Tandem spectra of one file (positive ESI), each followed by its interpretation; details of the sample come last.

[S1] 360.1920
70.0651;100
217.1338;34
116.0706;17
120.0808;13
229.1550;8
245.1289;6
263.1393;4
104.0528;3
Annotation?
Likely Pro-Phe-Pro, O=C(NC(Cc1ccccc1)C(=O)N1CCCC1C(=O)O)C1CCCN1 or a close isomer (C19H25N3O4, [M+H]+). Class: Polypeptides. Observed at 212 s.
Fragment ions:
  263.1393 C14H19N2O3+
  245.1289 C14H17N2O2+
  229.1550 C11H21N2O3+
  217.1338 C13H17N2O+
  120.0808 C8H10N+
  116.0706 C5H10NO2+
  70.0651 C4H8N+
Candidates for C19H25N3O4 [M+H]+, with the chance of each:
  0.75 Pro-Phe-Pro, O=C(NC(Cc1ccccc1)C(=O)N1CCCC1C(=O)O)C1CCCN1
  0.05 Phe-Pro-Pro, NC(Cc1ccccc1)C(=O)N1CCCC1C(=O)N1CCCC1C(=O)O
  0.20 not listed

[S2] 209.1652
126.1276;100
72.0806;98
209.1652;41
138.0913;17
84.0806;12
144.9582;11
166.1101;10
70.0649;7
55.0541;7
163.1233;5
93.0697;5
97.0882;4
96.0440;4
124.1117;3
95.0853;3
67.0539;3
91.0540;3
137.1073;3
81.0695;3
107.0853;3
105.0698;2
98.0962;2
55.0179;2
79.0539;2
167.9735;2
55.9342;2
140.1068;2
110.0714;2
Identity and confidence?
C12H21N2O+; most likely C12H20N2O as [M+H]+. No structure assigned. Observed at 216 s.
Fragment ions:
  209.1652 C12H21N2O+ (precursor)
  166.1101 C9H14N2O+•
  163.1233 C10H15N2+
  138.0913 C8H12NO+
  126.1276 C8H16N+
  93.0697 C7H9+
  84.0806 C5H10N+
  72.0806 C4H10N+
  70.0649 C4H8N+
  55.0541 C4H7+

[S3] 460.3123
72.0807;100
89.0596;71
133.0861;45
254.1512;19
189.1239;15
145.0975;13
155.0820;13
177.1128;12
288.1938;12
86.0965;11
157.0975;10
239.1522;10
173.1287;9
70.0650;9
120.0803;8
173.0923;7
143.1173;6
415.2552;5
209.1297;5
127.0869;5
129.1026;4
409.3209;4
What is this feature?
Composition C20H46NO10+; not identified further. Class: Organooxygen compounds. A better scan would help confirm this. Observed at 213 s.
Fragment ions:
  415.2552 C18H39O10+
  177.1128 C8H17O4+
  133.0861 C6H13O3+
  89.0596 C4H9O2+

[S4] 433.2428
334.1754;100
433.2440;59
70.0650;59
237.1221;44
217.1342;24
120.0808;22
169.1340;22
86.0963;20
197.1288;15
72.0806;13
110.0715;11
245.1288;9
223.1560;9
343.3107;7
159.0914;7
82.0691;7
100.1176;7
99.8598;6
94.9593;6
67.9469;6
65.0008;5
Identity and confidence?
C20H34N4NaO5+; most likely C20H34N4O5 as [M+Na]+. No structure assigned. A better scan would help confirm this. Observed at 222 s.
Fragment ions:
  433.2440 C20H34N4NaO5+ (precursor)
  334.1754 C17H24N3O4+
  245.1288 C14H17N2O2+
  223.1560 C11H19N4O+
  217.1342 C13H17N2O+
  197.1288 C10H17N2O2+
  169.1340 C9H17N2O+
  159.0914 C10H11N2+
  120.0808 C8H10N+
  110.0715 C5H8N3+
  86.0963 C5H12N+
  72.0806 C4H10N+
  70.0650 C4H8N+

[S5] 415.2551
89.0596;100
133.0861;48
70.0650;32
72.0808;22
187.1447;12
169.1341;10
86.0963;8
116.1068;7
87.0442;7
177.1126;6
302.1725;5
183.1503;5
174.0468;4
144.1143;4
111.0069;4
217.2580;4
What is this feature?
By mass alone: 169.1341 C9H17N2O+, 133.0861 C6H13O3+, 116.1068 C6H14NO+, 89.0596 C4H9O2+, 87.0442 C4H7O2+, 86.0963 C5H12N+, 72.0808 C4H10N+, 70.0650 C4H8N+. Often a marker: 133.0861 (polyethylene glycol unit), 89.0596 (polyethylene glycol unit), 70.0650 (proline immonium); isomers are possible. Observed at 213 s.

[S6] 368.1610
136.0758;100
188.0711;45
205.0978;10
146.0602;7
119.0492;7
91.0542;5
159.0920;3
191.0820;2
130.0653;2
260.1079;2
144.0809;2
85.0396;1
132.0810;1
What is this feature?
Likely YW dipeptide, NC(Cc1ccc(O)cc1)C(=O)NC(Cc1c[nH]c2ccccc12)C(=O)O or a close isomer (C20H21N3O4, [M+H]+). Class: Carboxylic acids and derivatives. Observed at 221 s.
Fragment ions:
  205.0978 C11H13N2O2+
  188.0711 C11H10NO2+
  146.0602 C9H8NO+
  136.0758 C8H10NO+
  119.0492 C8H7O+
  91.0542 C7H7+
Candidates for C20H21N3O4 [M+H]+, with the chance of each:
  0.75 YW dipeptide, NC(Cc1ccc(O)cc1)C(=O)NC(Cc1c[nH]c2ccccc12)C(=O)O
  0.25 not listed

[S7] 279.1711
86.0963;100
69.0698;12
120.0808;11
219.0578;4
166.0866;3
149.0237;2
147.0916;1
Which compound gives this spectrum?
Likely H-Leu-Phe-OH, CC(C)CC(N)C(=O)NC(Cc1ccccc1)C(=O)O or a close isomer (C15H22N2O3, [M+H]+). Class: Carboxylic acids and derivatives. Observed at 225 s.
Fragment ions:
  120.0808 C8H10N+
  86.0963 C5H12N+
  69.0698 C5H9+
Candidates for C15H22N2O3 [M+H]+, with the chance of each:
  0.34 H-Leu-Phe-OH, CC(C)CC(N)C(=O)NC(Cc1ccccc1)C(=O)O
  0.06 H-Ile-Phe, CCC(C)C(N)C(=O)NC(Cc1ccccc1)C(=O)O
  0.60 not listed

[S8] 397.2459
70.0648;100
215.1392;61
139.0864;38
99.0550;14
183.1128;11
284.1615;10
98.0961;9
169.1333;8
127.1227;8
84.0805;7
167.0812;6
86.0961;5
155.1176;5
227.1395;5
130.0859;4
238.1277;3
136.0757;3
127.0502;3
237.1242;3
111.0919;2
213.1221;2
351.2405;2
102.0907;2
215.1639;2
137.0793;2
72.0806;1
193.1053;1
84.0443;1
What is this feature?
C19H33N4O5+; most likely C19H32N4O5 as [M+H]+. No structure assigned. Observed at 211 s.
Fragment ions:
  227.1395 C11H19N2O3+
  215.1392 C10H19N2O3+
  183.1128 C9H15N2O2+
  169.1333 C9H17N2O+
  167.0812 C8H11N2O2+
  155.1176 C8H15N2O+
  139.0864 C7H11N2O+
  127.1227 C7H15N2+
  99.0550 C4H7N2O+
  98.0961 C6H12N+
  86.0961 C5H12N+
  84.0805 C5H10N+
  70.0648 C4H8N+

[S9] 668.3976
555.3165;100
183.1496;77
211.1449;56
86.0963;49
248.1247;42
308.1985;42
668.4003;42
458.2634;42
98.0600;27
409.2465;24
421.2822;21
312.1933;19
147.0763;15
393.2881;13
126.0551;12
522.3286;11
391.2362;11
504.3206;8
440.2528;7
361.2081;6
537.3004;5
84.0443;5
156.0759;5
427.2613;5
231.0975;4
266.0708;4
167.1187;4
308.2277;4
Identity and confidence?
Tentatively CCC(C)C(N)C(=O)N1CCCC1C(=O)N1CCCC1C(=O)NC(CC(C)C)C(=O)NC(C(=O)NC(CCC(N)=O)C(=O)O)C(C)O or a related isomer (C31H53N7O9, [M+H]+). Class: Polypeptides. Observed at 222 s.
Fragment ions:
  668.4003 C31H54N7O9+ (precursor)
  555.3165 C30H43N4O6+
  522.3286 C26H44N5O6+
  409.2465 C22H35NO6+•
  391.2362 C22H33NO5+•
  361.2081 C15H29N4O6+
  312.1933 C16H22N7+
  231.0975 C9H15N2O5+
  211.1449 C11H19N2O2+
  183.1496 C10H19N2O+
  156.0759 C6H10N3O2+
  147.0763 C5H11N2O3+
  126.0551 C6H8NO2+
  98.0600 C5H8NO+
  86.0963 C5H12N+
  84.0443 C4H6NO+
Candidates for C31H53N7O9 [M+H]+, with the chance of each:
  0.24 CCC(C)C(N)C(=O)N1CCCC1C(=O)N1CCCC1C(=O)NC(CC(C)C)C(=O)NC(C(=O)NC(CCC(N)=O)C(=O)O)C(C)O
  0.76 not listed

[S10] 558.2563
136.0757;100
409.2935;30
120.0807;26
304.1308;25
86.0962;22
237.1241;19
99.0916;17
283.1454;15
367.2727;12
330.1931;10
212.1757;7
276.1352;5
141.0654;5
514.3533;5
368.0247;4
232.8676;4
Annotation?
By mass alone: 136.0757 C8H10NO+, 120.0807 C8H10N+, 99.0916 C5H11N2+, 86.0962 C5H12N+. Often a marker: 136.0757 (tyrosine immonium), 120.0807 (phenylalanine immonium), 86.0962 (leucine or isoleucine immonium); isomers are possible. Observed at 217 s.

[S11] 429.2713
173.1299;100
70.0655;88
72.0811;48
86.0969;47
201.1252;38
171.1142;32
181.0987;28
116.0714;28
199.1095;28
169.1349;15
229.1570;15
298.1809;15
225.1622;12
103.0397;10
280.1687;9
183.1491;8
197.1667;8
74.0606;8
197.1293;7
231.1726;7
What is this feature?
C20H37N4O6+; most likely C20H36N4O6 as [M+H]+. No structure assigned. Observed at 217 s.
Fragment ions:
  298.1809 C19H24NO2+
  280.1687 C19H22NO+
  229.1570 C14H19N3+•
  201.1252 C12H15N3+•
  199.1095 C12H13N3+•
  197.1293 C10H17N2O2+
  183.1491 C10H19N2O+
  116.0714 C5H10NO2+
  103.0397 C4H7O3+
  86.0969 C5H12N+
  74.0606 C3H8NO+
  72.0811 C4H10N+
  70.0655 C4H8N+

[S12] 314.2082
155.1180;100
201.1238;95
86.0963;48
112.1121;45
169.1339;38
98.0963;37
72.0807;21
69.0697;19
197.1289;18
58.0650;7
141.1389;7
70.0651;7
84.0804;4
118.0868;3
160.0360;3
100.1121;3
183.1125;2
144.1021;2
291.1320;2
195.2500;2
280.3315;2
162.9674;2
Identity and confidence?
C15H28N3O4+; most likely C15H27N3O4 as [M+H]+. No structure assigned. Class: Carboxylic acids and derivatives. Observed at 221 s.
Fragment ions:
  201.1238 C9H17N2O3+
  197.1289 C10H17N2O2+
  169.1339 C9H17N2O+
  155.1180 C8H15N2O+
  141.1389 C8H17N2+
  112.1121 C7H14N+
  98.0963 C6H12N+
  86.0963 C5H12N+
  72.0807 C4H10N+
  70.0651 C4H8N+
  69.0697 C5H9+
  58.0650 C3H8N+

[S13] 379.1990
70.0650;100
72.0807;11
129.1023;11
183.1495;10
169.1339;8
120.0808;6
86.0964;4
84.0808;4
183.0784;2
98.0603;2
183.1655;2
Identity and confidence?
Ion formula probably C18H27N4O5+. This ion alone may not settle the call. Observed at 215 s.
Fragment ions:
  183.1495 C10H19N2O+
  169.1339 C9H17N2O+
  129.1023 C6H13N2O+
  120.0808 C8H10N+
  86.0964 C5H12N+
  84.0808 C5H10N+
  72.0807 C4H10N+
  70.0650 C4H8N+

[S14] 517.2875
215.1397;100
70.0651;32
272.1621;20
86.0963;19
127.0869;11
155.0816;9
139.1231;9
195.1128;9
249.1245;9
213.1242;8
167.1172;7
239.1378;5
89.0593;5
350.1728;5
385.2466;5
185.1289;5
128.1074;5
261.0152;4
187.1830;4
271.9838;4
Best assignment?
By mass alone: 155.0816 C7H11N2O2+, 139.1231 C8H15N2+, 127.0869 C6H11N2O+, 86.0963 C5H12N+, 70.0651 C4H8N+. Often a marker: 86.0963 (leucine or isoleucine immonium), 70.0651 (proline immonium); isomers are possible. Observed at 220 s.

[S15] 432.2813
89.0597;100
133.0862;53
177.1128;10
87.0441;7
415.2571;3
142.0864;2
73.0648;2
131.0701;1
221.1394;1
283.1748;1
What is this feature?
Likely Nonaethylene glycol, OCCOCCOCCOCCOCCOCCOCCOCCOCCO (C18H38O10, [M+NH4]+). Class: Organooxygen compounds. Observed at 213 s.
Fragment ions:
  177.1128 C8H17O4+ (*CCOCCOCCOCCO)
  133.0862 C6H13O3+ (*CCOCCOCCO)
  89.0597 C4H9O2+ (*CCOCCO)
  87.0441 C4H7O2+
Candidates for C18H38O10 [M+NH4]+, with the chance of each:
  0.88 Nonaethylene glycol, OCCOCCOCCOCCOCCOCCOCCOCCOCCO
  0.12 not listed

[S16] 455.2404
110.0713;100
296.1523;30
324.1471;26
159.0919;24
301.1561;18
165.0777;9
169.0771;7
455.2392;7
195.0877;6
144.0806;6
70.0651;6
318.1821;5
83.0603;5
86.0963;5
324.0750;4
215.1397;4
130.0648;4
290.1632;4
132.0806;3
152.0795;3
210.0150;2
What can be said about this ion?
C23H31N6O4+; most likely C23H30N6O4 as [M+H]+. No structure assigned. Observed at 222 s.
Fragment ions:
  455.2392 C23H31N6O4+ (precursor)
  324.1471 C19H20N2O3+•
  318.1821 C17H24N3O3+
  301.1561 C17H21N2O3+
  296.1523 C18H20N2O2+•
  195.0877 C8H11N4O2+
  165.0777 C7H9N4O+
  159.0919 C10H11N2+
  144.0806 C10H10N+
  110.0713 C5H8N3+
  86.0963 C5H12N+
  83.0603 C4H7N2+
  70.0651 C4H8N+
Candidates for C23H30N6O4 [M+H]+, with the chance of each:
  0.11 CCC(C)C(NC(=O)C(Cc1c[nH]c2ccccc12)NC(=O)C(N)Cc1cnc[nH]1)C(=O)O
  0.07 CC(C)CC(NC(=O)C(Cc1c[nH]c2ccccc12)NC(=O)C(N)Cc1cnc[nH]1)C(=O)O
  0.82 not listed

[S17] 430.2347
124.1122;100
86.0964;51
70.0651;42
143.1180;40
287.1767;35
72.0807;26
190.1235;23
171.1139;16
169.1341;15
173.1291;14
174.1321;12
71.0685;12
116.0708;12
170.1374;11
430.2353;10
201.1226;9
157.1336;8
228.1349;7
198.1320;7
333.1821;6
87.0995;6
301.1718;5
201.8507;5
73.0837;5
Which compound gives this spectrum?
By mass alone: 169.1341 C9H17N2O+, 157.1336 C8H17N2O+, 143.1180 C7H15N2O+, 124.1122 C8H14N+, 116.0708 C5H10NO2+, 86.0964 C5H12N+, 72.0807 C4H10N+, 70.0651 C4H8N+. Often a marker: 86.0964 (leucine or isoleucine immonium), 70.0651 (proline immonium); isomers are possible. Tentative formulas, best first: C23H32N3O5+ 0.39. Observed at 221 s.

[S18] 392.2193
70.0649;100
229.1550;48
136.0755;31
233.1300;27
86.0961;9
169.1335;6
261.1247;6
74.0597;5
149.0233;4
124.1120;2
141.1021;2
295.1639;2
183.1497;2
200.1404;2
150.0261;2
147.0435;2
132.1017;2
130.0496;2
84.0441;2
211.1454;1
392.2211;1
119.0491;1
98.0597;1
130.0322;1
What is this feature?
Tentatively Tyr-Pro-Ile, CCC(C)C(NC(=O)C1CCCN1C(=O)C(N)Cc1ccc(O)cc1)C(=O)O or a related isomer (C20H29N3O5, [M+H]+). Observed at 223 s.
Fragment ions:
  392.2211 C20H30N3O5+ (precursor)
  229.1550 C11H21N2O3+
  169.1335 C9H17N2O+
  149.0233 C8H5O3+
  136.0755 C8H10NO+
  86.0961 C5H12N+
  74.0597 C3H8NO+
  70.0649 C4H8N+
Candidates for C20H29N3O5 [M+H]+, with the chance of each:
  0.19 Tyr-Pro-Ile, CCC(C)C(NC(=O)C1CCCN1C(=O)C(N)Cc1ccc(O)cc1)C(=O)O
  0.18 Tyr-Pro-Leu, CC(C)CC(NC(=O)C1CCCN1C(=O)C(N)Cc1ccc(O)cc1)C(=O)O
  0.63 not listed

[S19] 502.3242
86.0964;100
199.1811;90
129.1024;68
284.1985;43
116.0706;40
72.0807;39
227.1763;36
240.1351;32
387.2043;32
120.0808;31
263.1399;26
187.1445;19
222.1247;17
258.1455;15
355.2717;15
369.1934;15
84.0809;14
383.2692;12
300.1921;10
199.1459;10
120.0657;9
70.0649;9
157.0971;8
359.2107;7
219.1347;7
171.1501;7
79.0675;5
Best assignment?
Ion formula probably C23H44N5O7+. Observed at 211 s.
Fragment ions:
  383.2692 C22H33N5O+•
  300.1921 C14H26N3O4+
  263.1399 C14H19N2O3+
  258.1455 C11H20N3O4+
  240.1351 C11H18N3O3+
  227.1763 C12H23N2O2+
  219.1347 C9H19N2O4+
  199.1811 C11H23N2O+
  187.1445 C9H19N2O2+
  171.1501 C9H19N2O+
  157.0971 C7H13N2O2+
  129.1024 C6H13N2O+
  120.0808 C8H10N+
  120.0657 C4H10NO3+
  116.0706 C5H10NO2+
  86.0964 C5H12N+
  84.0809 C5H10N+
  72.0807 C4H10N+
  70.0649 C4H8N+
Candidates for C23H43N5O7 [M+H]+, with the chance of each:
  0.10 CCC(C)C(N)C(=O)NC(C(=O)NC(CCCCN)C(=O)NC(CCC(=O)O)C(=O)O)C(C)CC (in silico)
  0.07 CCC(C)C(N)C(=O)NC(C(=O)NC(C(=O)NCC(=O)NC(CO)C(=O)O)C(C)CC)C(C)CC
  0.83 not listed

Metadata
Species: Burkholderia
MS platform: Orbitrap ID-X
Preparation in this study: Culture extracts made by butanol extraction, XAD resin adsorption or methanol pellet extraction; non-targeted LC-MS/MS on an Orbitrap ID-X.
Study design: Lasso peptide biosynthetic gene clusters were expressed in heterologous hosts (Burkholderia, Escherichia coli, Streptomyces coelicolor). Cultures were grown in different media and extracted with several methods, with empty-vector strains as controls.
Medium: M20
Method: Orbitrap ID-X LC-MS/MS
Extract: butanol
Data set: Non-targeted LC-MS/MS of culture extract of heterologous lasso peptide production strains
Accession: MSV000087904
